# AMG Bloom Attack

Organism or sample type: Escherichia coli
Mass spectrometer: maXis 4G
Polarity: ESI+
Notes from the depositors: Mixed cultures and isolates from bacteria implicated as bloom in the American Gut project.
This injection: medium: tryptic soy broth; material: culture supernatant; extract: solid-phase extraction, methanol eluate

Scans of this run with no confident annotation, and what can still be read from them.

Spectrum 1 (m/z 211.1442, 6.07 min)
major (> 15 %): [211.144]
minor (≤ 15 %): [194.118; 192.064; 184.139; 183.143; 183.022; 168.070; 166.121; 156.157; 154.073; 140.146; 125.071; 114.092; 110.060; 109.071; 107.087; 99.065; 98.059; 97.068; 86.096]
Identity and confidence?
Losses from the precursor: CH3NO to 166.121. Small ions: 125.071 C6H9N2O+, 110.060 C6H8NO+, 86.096 C5H12N+.

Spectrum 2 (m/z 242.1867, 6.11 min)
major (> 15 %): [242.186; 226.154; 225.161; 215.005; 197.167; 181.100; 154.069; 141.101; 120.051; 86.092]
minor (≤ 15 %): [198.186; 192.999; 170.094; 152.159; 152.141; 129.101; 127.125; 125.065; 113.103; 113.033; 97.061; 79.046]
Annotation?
The ion is C12H24N3O2+. A better scan would help confirm this.

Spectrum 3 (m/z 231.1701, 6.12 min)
major (> 15 %): [231.172; 87.100; 86.096 [C5H12N+]]
minor (≤ 15 %): [188.220; 186.984; 181.072; 147.950; 145.984; 120.056; 118.088; 111.072]
Annotation?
C11H23N2O3+; most likely C11H22N2O3 as [M+H]+. No structure assigned. A better scan would help confirm this. Confidence 0.93.
Chance of each structure for C11H22N2O3 [M+H]+: CCCCNCC(=O)NC(C(=O)O)C(C)C, p=30%; Leucylvaline, CC(C)CC(N)C(=O)NC(C(=O)O)C(C)C, p=11%; H-Ile-Val-OH, CCC(C)C(N)C(=O)NC(C(=O)O)C(C)C, p=6%; Valylleucine, CC(C)CC(NC(=O)C(N)C(C)C)C(=O)O, p=4%; other, p=49%

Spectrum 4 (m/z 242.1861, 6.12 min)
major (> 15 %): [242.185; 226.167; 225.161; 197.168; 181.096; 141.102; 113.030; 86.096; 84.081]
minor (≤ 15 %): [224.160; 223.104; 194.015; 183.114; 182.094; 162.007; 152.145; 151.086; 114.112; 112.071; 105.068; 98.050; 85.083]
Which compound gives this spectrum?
The ion is C12H24N3O2+. A better scan would help confirm this.

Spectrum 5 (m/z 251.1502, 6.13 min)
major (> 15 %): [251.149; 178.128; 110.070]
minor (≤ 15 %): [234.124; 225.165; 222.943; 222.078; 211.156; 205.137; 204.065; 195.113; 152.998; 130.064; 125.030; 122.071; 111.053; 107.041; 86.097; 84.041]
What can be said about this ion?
C12H19N4O2+; most likely C12H18N4O2 as [M+H]+. No structure assigned.

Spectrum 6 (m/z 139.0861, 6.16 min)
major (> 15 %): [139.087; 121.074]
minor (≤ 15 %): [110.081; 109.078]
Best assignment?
The ion is C7H11N2O+. A better scan would help confirm this.

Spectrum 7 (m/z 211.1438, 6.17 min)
major (> 15 %): [211.143 [C11H19N2O2+ (precursor)]; 86.095 [C5H12N+]]
minor (≤ 15 %): [195.112 [C10H15N2O2+]; 194.123; 193.133 [C11H17N2O+]; 193.091; 183.151; 168.141; 155.155; 155.074; 154.074 [C7H10N2O2+•]; 138.130; 138.115; 127.083; 123.055 [C6H7N2O+]; 110.064; 99.072; 87.089]
What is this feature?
C11H19N2O2+; most likely C11H18N2O2 as [M+H]+. No structure assigned. Confidence 0.88.
Chance of each structure for C11H18N2O2 [M+H]+: Cyclo(proline-leucine), CC(C)CC1NC(=O)C2CCCN2C1=O, p=22%; CCCCC1NC(=O)C2CCCN2C1=O, p=7%; other, p=71%

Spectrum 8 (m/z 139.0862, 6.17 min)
major (> 15 %): [139.085 [C7H11N2O+ (precursor)]; 121.076 [C7H9N2+]; 108.067 [C6H8N2+•]]
minor (≤ 15 %): [117.942; 113.108; 110.081; 93.045; 80.947; 79.021]
Which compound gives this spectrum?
C7H11N2O+; most likely C7H10N2O as [M+H]+. No structure assigned. Confidence 0.71.
Chance of each structure for C7H10N2O [M+H]+: 2-(1-ethenylimidazol-4-yl)ethanol, C=Cn1cnc(CCO)c1, p=26%; 2-(5-amino-2-pyridinyl)ethanol, Nc1ccc(CCO)nc1, p=3%; other, p=71%

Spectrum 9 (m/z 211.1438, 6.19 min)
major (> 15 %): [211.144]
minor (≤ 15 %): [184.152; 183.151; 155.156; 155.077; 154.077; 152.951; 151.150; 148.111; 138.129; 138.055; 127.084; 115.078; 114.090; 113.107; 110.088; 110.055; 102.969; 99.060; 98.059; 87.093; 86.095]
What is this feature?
[M+H]+ of C11H18N2O2; probably Cyclo(proline-leucine), CC(C)CC1NC(=O)C2CCCN2C1=O or a near isomer.

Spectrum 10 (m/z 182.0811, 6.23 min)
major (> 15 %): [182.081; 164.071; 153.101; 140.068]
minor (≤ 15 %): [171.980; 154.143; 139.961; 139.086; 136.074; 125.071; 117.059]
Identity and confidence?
Best ion formula, uncertain: C9H12NO3+.

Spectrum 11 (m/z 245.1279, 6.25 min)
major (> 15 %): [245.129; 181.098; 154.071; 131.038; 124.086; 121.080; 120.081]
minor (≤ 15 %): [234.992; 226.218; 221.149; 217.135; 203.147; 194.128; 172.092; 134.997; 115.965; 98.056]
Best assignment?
Small ions: 124.086 C6H10N3+, 120.081 C8H10N+.

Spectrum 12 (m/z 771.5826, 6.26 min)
major (> 15 %): [231.196; 175.131 [C9H19O3+]; 173.152 [C10H21O2+]; 117.090 [C6H13O2+]; 115.110 [C7H15O+]; 101.097]
minor (≤ 15 %): [630.610; 570.267; 552.237; 291.214 [C15H31O5+]; 291.004; 242.968; 237.119; 233.183; 230.116; 214.982; 211.132 [C12H19O3+]; 174.180; 159.137 [C9H19O2+]; 116.111; 115.076; 99.080 [C6H11O+]]
Annotation?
Best ion formula, uncertain: C40H83O13+. Confidence 0.82.
Chance of each structure for C40H82O13 [M+H]+: CCCCOCC(C)OCC(C)OCC(C)OCC(C)OCC(C)OCC(C)OCC(C)OCC(C)OCC(C)OCC(C)OCC(C)OCC(C)O, p=19%; CCCCOC(C)COC(C)COC(C)COC(C)COC(C)COC(C)COC(C)COC(C)COC(C)COC(C)COC(C)COC(C)CO, p=14%; CCCCOCCCOCCCOCCCOCCCOCCCOCCCOCCCOCCCOCCCOCCCOCCCOCCCO, p=7%; other, p=60%

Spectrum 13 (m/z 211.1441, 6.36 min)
major (> 15 %): [211.144 [C11H19N2O2+ (precursor)]; 98.059 [C5H8NO+]]
minor (≤ 15 %): [197.089; 192.100; 190.047; 183.148 [C10H19N2O+]; 168.075; 166.123 [C10H16NO+]; 164.084; 154.071; 151.148; 138.127 [C9H16N+]; 137.940; 137.070 [C7H9N2O+]; 135.113; 124.112 [C8H14N+]; 97.064 [C6H9O+]; 87.099; 86.093; 84.080 [C5H10N+]; 84.043 [C4H6NO+]]
Identity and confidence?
C11H19N2O2+; most likely C11H18N2O2 as [M+H]+. No structure assigned. Confidence 0.77.
Chance of each structure for C11H18N2O2 [M+H]+: Cyclo(proline-leucine), CC(C)CC1NC(=O)C2CCCN2C1=O, p=13%; CCCCC1NC(=O)C2CCCN2C1=O, p=9%; C=CCC1NC(=O)C(C(C)CC)NC1=O (in silico), p=3%; other, p=75%

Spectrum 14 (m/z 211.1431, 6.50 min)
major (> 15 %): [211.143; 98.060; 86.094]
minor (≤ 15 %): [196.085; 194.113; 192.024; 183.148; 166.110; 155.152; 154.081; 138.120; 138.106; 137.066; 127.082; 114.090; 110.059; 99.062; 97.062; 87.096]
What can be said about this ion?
C11H19N2O2+; most likely C11H18N2O2 as [M+H]+. No structure assigned.

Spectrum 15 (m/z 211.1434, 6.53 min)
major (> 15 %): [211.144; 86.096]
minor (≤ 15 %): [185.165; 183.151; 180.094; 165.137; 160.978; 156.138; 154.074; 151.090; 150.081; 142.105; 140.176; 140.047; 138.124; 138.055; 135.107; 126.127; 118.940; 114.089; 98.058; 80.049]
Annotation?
[M+H]+ of C11H18N2O2; a weak lead is Cyclo(proline-leucine), CC(C)CC1NC(=O)C2CCCN2C1=O or something close to it.

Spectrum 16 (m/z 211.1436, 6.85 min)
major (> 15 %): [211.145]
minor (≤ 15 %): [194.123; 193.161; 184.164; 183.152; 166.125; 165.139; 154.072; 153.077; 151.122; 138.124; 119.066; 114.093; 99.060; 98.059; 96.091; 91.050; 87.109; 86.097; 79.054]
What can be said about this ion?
Losses from the precursor: C2H4O2 to 151.122. Small ions: 151.122 C9H15N2+, 86.097 C5H12N+, 79.054 C6H7+.

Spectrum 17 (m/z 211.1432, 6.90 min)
major (> 15 %): [211.144 [C11H19N2O2+ (precursor)]]
minor (≤ 15 %): [184.149; 183.149 [C10H19N2O+]; 168.073; 167.155; 154.063; 152.072; 139.127; 127.086 [C6H11N2O+]; 126.077; 116.088; 114.087; 98.063; 86.095 [C5H12N+]; 86.077; 84.079 [C5H10N+]]
Identity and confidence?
C11H19N2O2+; most likely C11H18N2O2 as [M+H]+. No structure assigned. Class: Carboxylic acids and derivatives. Confidence 0.80.
Chance of each structure for C11H18N2O2 [M+H]+: Cyclo(proline-leucine), CC(C)CC1NC(=O)C2CCCN2C1=O, p=32%; CCCCC1NC(=O)C2CCCN2C1=O, p=6%; other, p=62%

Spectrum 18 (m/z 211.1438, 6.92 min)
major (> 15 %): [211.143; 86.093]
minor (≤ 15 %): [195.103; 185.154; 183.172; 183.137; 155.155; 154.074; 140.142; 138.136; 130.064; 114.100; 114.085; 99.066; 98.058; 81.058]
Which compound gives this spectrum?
C11H19N2O2+; most likely C11H18N2O2 as [M+H]+. No structure assigned.

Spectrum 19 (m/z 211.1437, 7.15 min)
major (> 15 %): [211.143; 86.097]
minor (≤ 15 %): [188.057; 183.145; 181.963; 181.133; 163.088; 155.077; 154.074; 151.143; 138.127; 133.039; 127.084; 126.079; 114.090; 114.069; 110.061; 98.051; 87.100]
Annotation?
The ion is C11H19N2O2+.

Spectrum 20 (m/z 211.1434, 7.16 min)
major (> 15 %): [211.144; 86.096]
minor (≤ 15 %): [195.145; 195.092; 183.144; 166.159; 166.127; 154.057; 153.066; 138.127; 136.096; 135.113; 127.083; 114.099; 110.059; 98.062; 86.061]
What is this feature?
[M+H]+ of C11H18N2O2; a weak lead is Cyclo(proline-leucine), CC(C)CC1NC(=O)C2CCCN2C1=O or something close to it.

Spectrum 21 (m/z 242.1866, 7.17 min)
major (> 15 %): [242.186 [C12H24N3O2+ (precursor)]; 225.160 [C12H21N2O2+]; 141.095; 84.080 [C5H10N+]]
minor (≤ 15 %): [226.169; 225.130; 210.122; 197.167; 183.099; 181.098; 167.086; 154.153; 153.101 [C8H13N2O+]; 147.115; 142.102; 129.105; 125.055; 114.945; 112.077; 110.067; 96.080 [C6H10N+]; 86.093]
Identity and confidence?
Best ion formula, uncertain: C12H24N3O2+. Confidence 0.63.

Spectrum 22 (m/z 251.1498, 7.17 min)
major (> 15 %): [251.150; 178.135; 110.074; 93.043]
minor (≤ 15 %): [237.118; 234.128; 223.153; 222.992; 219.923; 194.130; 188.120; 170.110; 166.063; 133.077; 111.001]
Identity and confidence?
Best ion formula, uncertain: C12H19N4O2+. A better scan would help confirm this.
